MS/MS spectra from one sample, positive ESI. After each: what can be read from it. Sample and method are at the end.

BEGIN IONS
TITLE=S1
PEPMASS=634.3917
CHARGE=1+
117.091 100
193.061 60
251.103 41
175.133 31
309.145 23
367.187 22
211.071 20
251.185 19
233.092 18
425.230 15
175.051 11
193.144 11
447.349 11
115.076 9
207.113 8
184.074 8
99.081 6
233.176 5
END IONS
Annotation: By mass alone: 117.091 C6H13O2+, 115.076 C6H11O2+, 99.081 C6H11O+. Eluted at 512 s.

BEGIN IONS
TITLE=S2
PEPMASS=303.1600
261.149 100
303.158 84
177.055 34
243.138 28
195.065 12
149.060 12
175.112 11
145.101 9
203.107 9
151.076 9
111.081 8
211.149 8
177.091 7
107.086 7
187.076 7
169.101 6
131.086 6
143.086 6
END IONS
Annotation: Candidate ion formulas, none certain: C18H23O4+, score 0.74. Under C18H23O4+: main product ions: 261.149 C16H21O3+, 243.138 C16H19O2+, 211.149 C16H19+, 203.107 C13H15O2+, 195.065 C10H11O4+, 187.076 C12H11O2+, 177.091 C11H13O2+, 177.055 C10H9O3+, 175.112 C12H15O+, 169.101 C13H13+, 151.076 C9H11O2+, 149.060 C9H9O2+, 145.101 C11H13+, 143.086 C11H11+, 131.086 C10H11+, 111.081 C7H11O+, 107.086 C8H11+. Losses from the precursor: C2H2O to 261.149, C2H4O2 to 243.138. Eluted at 516 s.

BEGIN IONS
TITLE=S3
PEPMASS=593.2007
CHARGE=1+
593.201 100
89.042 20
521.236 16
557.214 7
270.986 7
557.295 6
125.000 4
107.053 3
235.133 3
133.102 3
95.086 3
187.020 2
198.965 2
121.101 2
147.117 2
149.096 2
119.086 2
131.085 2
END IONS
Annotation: By mass alone: 147.117 C11H15+, 133.102 C10H13+, 131.085 C10H11+, 121.101 C9H13+, 119.086 C9H11+, 95.086 C7H11+. Eluted at 517 s.

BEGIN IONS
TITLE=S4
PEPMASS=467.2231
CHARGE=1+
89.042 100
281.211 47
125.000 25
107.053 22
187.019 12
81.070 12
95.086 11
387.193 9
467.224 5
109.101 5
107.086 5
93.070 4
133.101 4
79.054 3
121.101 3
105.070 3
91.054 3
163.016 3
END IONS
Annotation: Candidate ion formulas, none certain: C26H36NaO4S+, score 0.20. By mass alone: 109.101 C8H13+, 95.086 C7H11+, 81.070 C6H9+. Eluted at 518 s.

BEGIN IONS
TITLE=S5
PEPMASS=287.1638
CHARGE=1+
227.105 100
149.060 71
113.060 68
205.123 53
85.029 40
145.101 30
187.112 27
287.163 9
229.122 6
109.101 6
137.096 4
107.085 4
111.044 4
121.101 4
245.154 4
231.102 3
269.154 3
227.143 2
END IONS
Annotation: Ion formula probably C18H23O3+. May be an in-source fragment. Eluted at 518 s.
Annotated peaks: 287.163 = precursor | 229.122 = C15H17O2+ | 205.123 = C13H17O2+ | 187.112 = C13H15O+ | 149.060 = C9H9O2+ | 145.101 = C11H13+ | 137.096 = C9H13O+ | 113.060 = C6H9O2+ | 111.044 = C6H7O2+ | 109.101 = C8H13+ | 107.085 = C8H11+ | 85.029 = C4H5O2+

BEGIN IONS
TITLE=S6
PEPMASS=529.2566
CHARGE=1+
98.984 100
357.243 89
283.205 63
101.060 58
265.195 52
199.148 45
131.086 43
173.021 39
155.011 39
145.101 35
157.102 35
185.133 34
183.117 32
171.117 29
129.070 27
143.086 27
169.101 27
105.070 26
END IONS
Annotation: Candidate ion formulas, none certain: C26H42O9P+, score 0.36. By mass alone: 171.117 C13H15+, 169.101 C13H13+, 157.102 C12H13+, 145.101 C11H13+, 143.086 C11H11+, 131.086 C10H11+, 129.070 C10H9+, 105.070 C8H9+, 101.060 C5H9O2+. Eluted at 521 s.

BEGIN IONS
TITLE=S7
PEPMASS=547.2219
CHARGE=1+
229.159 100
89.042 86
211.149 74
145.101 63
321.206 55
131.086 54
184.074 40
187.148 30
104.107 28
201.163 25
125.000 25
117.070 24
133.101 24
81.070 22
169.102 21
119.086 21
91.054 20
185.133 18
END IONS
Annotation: Candidate ion formulas, none certain: C26H35N4O7S+, score 0.08. By mass alone: 169.102 C13H13+, 145.101 C11H13+, 133.101 C10H13+, 131.086 C10H11+, 119.086 C9H11+, 117.070 C9H9+, 104.107 C5H14NO+, 91.054 C7H7+, 81.070 C6H9+. Eluted at 523 s.

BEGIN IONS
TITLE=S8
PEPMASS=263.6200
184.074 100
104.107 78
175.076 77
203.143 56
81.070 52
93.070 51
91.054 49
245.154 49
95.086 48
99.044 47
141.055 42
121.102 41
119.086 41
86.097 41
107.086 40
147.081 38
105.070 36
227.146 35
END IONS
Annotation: Unknown. Eluted at 525 s.

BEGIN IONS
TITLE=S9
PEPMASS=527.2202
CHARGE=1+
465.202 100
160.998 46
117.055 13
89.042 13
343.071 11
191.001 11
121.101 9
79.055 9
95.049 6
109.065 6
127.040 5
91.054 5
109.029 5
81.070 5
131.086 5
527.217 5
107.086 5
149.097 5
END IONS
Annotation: By mass alone: 127.040 C6H7O3+, 121.101 C9H13+, 117.055 C5H9O3+, 109.065 C7H9O+, 109.029 C6H5O2+, 95.049 C6H7O+, 91.054 C7H7+, 81.070 C6H9+, 79.055 C6H7+. Eluted at 526 s.

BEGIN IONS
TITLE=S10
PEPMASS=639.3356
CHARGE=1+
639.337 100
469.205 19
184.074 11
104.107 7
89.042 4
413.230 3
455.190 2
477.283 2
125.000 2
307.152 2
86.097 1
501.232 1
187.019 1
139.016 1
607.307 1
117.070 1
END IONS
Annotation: Losses from the precursor: C6H10O5 to 477.283. By mass alone: 104.107 C5H14NO+, 86.097 C5H12N+. Eluted at 527 s.

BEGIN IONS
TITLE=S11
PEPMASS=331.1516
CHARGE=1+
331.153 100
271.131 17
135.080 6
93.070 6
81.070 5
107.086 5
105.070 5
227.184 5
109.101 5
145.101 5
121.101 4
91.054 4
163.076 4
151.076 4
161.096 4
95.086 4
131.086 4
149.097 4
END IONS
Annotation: Ion formula probably C17H24NaO5+. Eluted at 527 s.
Annotated peaks: 331.153 = precursor | 271.131 = C15H20NaO3+ | 163.076 = C10H11O2+ | 161.096 = C11H13O+ | 151.076 = C9H11O2+ | 149.097 = C10H13O+ | 145.101 = C11H13+ | 135.080 = C9H11O+ | 131.086 = C10H11+ | 121.101 = C9H13+ | 109.101 = C8H13+ | 107.086 = C8H11+ | 105.070 = C8H9+ | 95.086 = C7H11+ | 93.070 = C7H9+ | 91.054 = C7H7+ | 81.070 = C6H9+

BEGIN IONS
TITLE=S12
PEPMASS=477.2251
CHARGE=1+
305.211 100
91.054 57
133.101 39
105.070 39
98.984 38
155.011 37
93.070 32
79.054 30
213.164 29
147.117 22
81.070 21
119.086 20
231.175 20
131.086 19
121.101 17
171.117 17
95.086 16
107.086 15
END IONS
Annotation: Probably LPG 16:4, C22H37O9P, as [M+H]+. Eluted at 527 s.
Annotated peaks: 305.211 = C19H29O3+ | 231.175 = C16H23O+ | 213.164 = C16H21+ | 171.117 = C13H15+ | 155.011 = C3H8O5P+ | 147.117 = C11H15+ | 133.101 = C10H13+ | 131.086 = C10H11+ | 121.101 = C9H13+ | 119.086 = C9H11+ | 107.086 = C8H11+ | 105.070 = C8H9+ | 98.984 = H4O4P+ | 95.086 = C7H11+ | 93.070 = C7H9+ | 91.054 = C7H7+ | 81.070 = C6H9+ | 79.054 = C6H7+

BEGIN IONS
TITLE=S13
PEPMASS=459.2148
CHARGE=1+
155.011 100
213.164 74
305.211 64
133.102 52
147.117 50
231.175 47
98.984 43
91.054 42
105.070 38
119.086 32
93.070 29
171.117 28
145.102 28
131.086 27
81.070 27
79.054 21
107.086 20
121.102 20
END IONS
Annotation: A weak lead: LPG 16:4, C22H37O9P, [M+H-H2O]+. Eluted at 529 s.
Annotated peaks: 305.211 = C19H29O3+ | 231.175 = C16H23O+ | 213.164 = C16H21+ | 171.117 = C13H15+ | 155.011 = C3H8O5P+ | 147.117 = C11H15+ | 145.102 = C11H13+ | 133.102 = C10H13+ | 131.086 = C10H11+ | 121.102 = C9H13+ | 119.086 = C9H11+ | 107.086 = C8H11+ | 105.070 = C8H9+ | 98.984 = H4O4P+ | 93.070 = C7H9+ | 91.054 = C7H7+ | 81.070 = C6H9+ | 79.054 = C6H7+

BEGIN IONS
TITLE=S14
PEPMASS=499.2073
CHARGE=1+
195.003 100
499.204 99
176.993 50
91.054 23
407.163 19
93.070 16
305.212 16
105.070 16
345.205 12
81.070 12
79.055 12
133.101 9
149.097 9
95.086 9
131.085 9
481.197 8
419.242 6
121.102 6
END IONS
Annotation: By mass alone: 149.097 C10H13O+, 133.101 C10H13+, 131.085 C10H11+, 121.102 C9H13+, 105.070 C8H9+, 95.086 C7H11+, 93.070 C7H9+, 91.054 C7H7+, 81.070 C6H9+, 79.055 C6H7+. Eluted at 529 s.

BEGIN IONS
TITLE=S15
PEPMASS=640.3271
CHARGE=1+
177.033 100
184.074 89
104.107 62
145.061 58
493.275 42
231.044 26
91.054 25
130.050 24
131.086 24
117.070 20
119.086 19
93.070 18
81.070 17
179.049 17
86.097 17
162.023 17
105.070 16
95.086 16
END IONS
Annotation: Candidate ion formulas, none certain: C31H50N3O9S+, score 0.39. By mass alone: 145.061 C5H9N2O3+, 131.086 C10H11+, 130.050 C5H8NO3+, 119.086 C9H11+, 117.070 C9H9+, 105.070 C8H9+, 104.107 C5H14NO+, 95.086 C7H11+, 93.070 C7H9+, 91.054 C7H7+, 86.097 C5H12N+, 81.070 C6H9+. Eluted at 531 s.

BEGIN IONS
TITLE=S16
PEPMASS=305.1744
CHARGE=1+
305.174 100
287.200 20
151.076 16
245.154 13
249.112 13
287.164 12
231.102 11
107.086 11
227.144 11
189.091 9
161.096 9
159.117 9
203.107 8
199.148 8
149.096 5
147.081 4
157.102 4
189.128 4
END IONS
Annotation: Ion formula C18H25O4+; adduct and structure open. Eluted at 533 s.
Annotated peaks: 305.174 = precursor | 287.164 = C18H23O3+ | 249.112 = C14H17O4+ | 245.154 = C16H21O2+ | 231.102 = C14H15O3+ | 227.144 = C16H19O+ | 203.107 = C13H15O2+ | 199.148 = C15H19+ | 189.128 = C13H17O+ | 189.091 = C12H13O2+ | 161.096 = C11H13O+ | 159.117 = C12H15+ | 157.102 = C12H13+ | 151.076 = C9H11O2+ | 149.096 = C10H13O+ | 147.081 = C10H11O+ | 107.086 = C8H11+

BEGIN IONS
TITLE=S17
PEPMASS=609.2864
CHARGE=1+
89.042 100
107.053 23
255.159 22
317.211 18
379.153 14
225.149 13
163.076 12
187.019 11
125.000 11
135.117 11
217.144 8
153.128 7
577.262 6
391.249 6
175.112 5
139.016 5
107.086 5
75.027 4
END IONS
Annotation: By mass alone: 153.128 C10H17O+, 135.117 C10H15+. Eluted at 534 s.

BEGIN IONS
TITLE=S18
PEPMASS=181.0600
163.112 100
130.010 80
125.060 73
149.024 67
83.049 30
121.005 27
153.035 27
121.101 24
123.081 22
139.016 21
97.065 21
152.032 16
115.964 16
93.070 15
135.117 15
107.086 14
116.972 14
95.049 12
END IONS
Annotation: By mass alone: 125.060 C7H9O2+, 97.065 C6H9O+, 95.049 C6H7O+, 83.049 C5H7O+. Eluted at 536 s.

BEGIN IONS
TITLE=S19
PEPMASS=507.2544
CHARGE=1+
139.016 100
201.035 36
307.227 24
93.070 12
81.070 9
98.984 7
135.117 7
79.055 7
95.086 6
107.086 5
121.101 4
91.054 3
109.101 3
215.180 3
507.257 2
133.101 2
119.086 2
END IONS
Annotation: By mass alone: 135.117 C10H15+, 95.086 C7H11+, 93.070 C7H9+, 81.070 C6H9+, 79.055 C6H7+. Eluted at 539 s.

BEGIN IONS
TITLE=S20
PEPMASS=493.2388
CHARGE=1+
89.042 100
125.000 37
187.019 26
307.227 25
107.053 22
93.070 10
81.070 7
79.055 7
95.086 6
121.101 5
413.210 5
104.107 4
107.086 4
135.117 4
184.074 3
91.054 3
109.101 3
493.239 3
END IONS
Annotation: By mass alone: 121.101 C9H13+, 95.086 C7H11+, 93.070 C7H9+, 81.070 C6H9+, 79.055 C6H7+. Eluted at 551 s.

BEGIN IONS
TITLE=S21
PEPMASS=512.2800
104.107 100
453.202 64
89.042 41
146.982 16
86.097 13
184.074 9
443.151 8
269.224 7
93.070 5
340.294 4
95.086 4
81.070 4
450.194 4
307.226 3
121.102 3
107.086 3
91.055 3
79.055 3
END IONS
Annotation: By mass alone: 104.107 C5H14NO+, 93.070 C7H9+, 86.097 C5H12N+. Eluted at 553 s.

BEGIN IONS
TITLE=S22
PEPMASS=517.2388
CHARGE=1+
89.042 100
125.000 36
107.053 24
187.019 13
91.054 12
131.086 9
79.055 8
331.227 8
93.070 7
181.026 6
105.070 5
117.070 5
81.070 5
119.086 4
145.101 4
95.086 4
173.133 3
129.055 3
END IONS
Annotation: By mass alone: 131.086 C10H11+, 117.070 C9H9+, 105.070 C8H9+, 93.070 C7H9+, 91.054 C7H7+, 79.055 C6H7+. Eluted at 556 s.

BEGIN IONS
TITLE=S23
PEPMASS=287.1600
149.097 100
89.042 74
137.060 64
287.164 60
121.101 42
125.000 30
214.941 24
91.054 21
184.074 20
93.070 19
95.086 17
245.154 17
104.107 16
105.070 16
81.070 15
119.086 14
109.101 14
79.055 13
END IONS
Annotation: By mass alone: 149.097 C10H13O+, 121.101 C9H13+, 119.086 C9H11+, 109.101 C8H13+, 105.070 C8H9+, 104.107 C5H14NO+, 95.086 C7H11+, 93.070 C7H9+, 91.054 C7H7+, 81.070 C6H9+, 79.055 C6H7+. Eluted at 570 s.

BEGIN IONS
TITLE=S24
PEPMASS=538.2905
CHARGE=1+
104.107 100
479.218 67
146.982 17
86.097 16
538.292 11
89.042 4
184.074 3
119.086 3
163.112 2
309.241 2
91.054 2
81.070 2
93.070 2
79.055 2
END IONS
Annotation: A weak lead: LPC 18:4, C26H46NO7P, [M+Na]+. Eluted at 571 s.
Annotated peaks: 538.292 = precursor | 479.218 = C23H37NaO7P+ | 146.982 = C2H5NaO4P+ | 104.107 = C5H14NO+ | 86.097 = C5H12N+

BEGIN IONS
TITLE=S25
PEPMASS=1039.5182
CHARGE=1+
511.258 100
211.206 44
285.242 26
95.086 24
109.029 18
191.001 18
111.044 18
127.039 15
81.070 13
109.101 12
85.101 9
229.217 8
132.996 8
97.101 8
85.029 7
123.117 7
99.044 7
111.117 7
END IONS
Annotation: By mass alone: 127.039 C6H7O3+, 123.117 C9H15+, 111.117 C8H15+, 111.044 C6H7O2+, 109.101 C8H13+, 109.029 C6H5O2+, 99.044 C5H7O2+, 97.101 C7H13+, 95.086 C7H11+, 85.101 C6H13+, 85.029 C4H5O2+, 81.070 C6H9+. Eluted at 573 s.

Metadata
Source: Pseudo-nitzschia delicatissima
MS platform: Q-Exactive
Preparation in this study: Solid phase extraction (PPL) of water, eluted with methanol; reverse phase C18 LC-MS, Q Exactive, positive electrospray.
Extract: unfiltered
Material: culture dissolved organic matter
Title: Pseudonitzschia Metabolomes
Tags: Pseudonitzschia, DOM, Non-targted metabolomics
Accession: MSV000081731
